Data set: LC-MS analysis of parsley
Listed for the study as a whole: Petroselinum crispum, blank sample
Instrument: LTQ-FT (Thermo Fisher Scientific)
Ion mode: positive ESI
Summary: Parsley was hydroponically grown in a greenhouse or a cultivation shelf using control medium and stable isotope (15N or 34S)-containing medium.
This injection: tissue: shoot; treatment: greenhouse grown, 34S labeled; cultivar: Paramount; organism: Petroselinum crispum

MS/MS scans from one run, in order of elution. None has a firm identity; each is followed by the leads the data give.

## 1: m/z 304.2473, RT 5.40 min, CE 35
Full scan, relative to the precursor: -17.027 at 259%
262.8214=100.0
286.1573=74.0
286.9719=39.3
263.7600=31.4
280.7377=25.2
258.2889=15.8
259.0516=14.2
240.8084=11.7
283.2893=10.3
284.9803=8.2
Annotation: Tentative composition C16H34NO4+. Another ion of the same compound would help confirm this. Some main peaks are unassigned, so the spectrum may be mixed.

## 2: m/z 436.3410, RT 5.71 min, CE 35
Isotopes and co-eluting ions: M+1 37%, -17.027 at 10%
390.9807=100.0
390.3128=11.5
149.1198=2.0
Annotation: Tentative composition C26H46NO4+. This scan alone may not settle the call. Some main peaks are unassigned, so the spectrum may be mixed.

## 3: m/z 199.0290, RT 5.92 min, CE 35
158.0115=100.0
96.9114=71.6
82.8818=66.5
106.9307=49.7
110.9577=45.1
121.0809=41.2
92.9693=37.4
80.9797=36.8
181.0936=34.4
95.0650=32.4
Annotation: Not annotated.
